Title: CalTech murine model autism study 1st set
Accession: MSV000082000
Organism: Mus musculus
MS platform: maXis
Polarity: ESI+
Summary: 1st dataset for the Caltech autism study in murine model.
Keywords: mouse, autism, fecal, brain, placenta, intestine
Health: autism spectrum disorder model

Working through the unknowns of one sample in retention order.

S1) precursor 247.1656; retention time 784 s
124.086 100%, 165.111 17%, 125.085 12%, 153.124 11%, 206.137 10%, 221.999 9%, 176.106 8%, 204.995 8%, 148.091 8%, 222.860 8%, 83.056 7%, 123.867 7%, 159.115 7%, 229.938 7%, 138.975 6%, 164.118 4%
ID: Best ion formula, uncertain: C12H19N6+. This scan alone may not settle the call.
Assigned peaks: 124.086 C6H10N3+ | 164.118 C9H14N3+ (C3H5N3 lost) | 165.111 C8H13N4+ (C4H6N2 lost)

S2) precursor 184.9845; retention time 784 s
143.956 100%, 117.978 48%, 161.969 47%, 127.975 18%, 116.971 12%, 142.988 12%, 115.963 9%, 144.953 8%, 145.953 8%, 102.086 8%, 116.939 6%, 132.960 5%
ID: Likely inorganic or metal-containing ion.

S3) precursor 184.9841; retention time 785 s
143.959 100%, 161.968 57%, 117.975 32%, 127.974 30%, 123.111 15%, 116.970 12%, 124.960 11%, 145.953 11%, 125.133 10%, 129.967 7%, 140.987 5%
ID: Likely inorganic or metal-containing ion.

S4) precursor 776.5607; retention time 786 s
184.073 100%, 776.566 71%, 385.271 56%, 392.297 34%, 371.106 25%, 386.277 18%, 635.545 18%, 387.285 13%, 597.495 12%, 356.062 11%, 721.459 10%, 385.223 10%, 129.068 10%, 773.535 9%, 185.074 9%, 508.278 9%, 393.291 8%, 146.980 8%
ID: Formula: undetermined. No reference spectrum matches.

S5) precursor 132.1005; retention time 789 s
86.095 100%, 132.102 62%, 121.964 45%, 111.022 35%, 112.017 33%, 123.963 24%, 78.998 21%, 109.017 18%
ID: Best ion formula, uncertain: C6H14NO2+. This scan alone may not settle the call.

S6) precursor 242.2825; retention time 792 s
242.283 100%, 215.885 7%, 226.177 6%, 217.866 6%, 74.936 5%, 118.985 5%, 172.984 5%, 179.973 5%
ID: Best ion formula, uncertain: C16H36N+.

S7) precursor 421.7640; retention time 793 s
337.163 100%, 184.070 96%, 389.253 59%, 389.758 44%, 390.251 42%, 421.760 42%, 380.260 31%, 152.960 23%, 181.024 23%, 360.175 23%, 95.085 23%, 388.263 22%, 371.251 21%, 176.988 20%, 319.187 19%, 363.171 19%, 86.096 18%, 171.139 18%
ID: Small ions: 95.085 C7H11+, 86.096 C5H12N+. Often a marker: 86.096 (leucine or isoleucine immonium); isomers are possible. Formula: undetermined. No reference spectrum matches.

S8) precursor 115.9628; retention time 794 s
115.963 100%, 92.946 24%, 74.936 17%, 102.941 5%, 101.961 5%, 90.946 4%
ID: Likely inorganic or metal-containing ion.

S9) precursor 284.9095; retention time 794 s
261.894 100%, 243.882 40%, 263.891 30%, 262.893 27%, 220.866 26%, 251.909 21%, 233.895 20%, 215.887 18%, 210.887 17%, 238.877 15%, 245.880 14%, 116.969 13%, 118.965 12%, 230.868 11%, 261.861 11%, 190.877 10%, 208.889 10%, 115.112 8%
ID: Likely inorganic or metal-containing ion. This scan alone may not settle the call.

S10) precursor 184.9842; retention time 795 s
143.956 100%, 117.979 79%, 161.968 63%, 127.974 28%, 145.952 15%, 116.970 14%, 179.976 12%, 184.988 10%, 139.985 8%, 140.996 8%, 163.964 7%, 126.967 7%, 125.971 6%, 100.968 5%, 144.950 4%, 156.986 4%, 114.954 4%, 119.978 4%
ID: Likely inorganic or metal-containing ion.

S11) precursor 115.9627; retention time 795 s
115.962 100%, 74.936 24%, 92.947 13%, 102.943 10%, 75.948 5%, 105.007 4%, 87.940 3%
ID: Likely inorganic or metal-containing ion. This scan alone may not settle the call.

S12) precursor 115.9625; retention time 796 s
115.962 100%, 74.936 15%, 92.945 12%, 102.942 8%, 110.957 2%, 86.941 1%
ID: Likely inorganic or metal-containing ion. This scan alone may not settle the call.

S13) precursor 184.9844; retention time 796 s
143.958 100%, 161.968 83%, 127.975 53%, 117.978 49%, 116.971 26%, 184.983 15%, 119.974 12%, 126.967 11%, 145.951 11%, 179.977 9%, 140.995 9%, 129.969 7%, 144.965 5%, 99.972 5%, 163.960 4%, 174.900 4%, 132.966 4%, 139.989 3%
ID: Likely inorganic or metal-containing ion.

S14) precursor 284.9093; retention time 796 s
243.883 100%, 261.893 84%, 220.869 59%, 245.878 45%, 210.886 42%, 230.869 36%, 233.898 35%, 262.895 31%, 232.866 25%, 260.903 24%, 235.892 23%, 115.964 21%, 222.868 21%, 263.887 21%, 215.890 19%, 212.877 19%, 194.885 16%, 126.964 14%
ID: Likely inorganic or metal-containing ion. This scan alone may not settle the call.

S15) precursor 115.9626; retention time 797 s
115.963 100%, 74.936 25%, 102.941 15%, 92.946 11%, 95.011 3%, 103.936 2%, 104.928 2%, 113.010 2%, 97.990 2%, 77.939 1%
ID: Likely inorganic or metal-containing ion. This scan alone may not settle the call.

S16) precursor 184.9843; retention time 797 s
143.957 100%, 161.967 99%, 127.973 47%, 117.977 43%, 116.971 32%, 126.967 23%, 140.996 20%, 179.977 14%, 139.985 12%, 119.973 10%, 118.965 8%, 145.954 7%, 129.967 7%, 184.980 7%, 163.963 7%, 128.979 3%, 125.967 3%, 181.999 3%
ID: Likely inorganic or metal-containing ion.

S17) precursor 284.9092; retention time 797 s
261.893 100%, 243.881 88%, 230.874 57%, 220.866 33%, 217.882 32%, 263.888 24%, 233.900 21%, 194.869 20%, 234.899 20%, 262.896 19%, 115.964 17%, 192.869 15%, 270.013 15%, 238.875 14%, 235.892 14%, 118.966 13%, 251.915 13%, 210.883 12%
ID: Likely inorganic or metal-containing ion. This scan alone may not settle the call.

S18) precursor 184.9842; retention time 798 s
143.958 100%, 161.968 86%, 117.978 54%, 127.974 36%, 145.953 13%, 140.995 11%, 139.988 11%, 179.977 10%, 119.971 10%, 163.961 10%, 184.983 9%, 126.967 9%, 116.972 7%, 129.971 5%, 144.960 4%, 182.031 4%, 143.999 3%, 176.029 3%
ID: Likely inorganic or metal-containing ion.

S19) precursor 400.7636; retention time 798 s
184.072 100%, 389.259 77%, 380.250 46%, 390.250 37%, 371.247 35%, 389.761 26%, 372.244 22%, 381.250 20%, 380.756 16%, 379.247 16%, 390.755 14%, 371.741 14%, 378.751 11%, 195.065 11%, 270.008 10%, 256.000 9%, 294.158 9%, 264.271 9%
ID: Precursor loses HF to 380.756. Formula: undetermined. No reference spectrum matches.

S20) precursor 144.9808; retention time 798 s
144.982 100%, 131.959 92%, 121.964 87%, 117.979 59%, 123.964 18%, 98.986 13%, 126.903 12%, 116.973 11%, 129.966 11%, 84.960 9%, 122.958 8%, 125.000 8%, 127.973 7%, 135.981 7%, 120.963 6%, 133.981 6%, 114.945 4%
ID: Likely inorganic or metal-containing ion.

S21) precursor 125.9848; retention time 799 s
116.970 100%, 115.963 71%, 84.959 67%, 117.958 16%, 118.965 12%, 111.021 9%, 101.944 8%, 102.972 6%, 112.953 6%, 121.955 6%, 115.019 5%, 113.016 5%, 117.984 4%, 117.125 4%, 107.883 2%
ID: Likely inorganic or metal-containing ion.

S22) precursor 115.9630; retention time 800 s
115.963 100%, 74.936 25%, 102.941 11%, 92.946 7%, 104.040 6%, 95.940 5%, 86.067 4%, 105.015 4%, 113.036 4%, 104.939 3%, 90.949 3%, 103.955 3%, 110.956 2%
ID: Likely inorganic or metal-containing ion. This scan alone may not settle the call.

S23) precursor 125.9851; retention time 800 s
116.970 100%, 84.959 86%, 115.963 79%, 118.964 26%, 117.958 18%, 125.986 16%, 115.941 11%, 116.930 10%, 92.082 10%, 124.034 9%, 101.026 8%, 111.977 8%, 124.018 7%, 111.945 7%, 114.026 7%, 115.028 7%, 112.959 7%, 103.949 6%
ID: Likely inorganic or metal-containing ion.

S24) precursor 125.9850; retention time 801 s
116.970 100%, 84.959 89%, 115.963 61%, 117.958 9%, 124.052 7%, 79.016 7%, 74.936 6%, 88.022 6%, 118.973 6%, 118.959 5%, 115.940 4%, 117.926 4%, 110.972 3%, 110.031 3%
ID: Likely inorganic or metal-containing ion.

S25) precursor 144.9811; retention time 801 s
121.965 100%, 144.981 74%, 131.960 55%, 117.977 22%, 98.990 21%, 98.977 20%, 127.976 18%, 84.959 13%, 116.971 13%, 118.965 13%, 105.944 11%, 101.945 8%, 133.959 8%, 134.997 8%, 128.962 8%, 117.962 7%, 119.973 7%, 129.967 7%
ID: Likely inorganic or metal-containing ion.
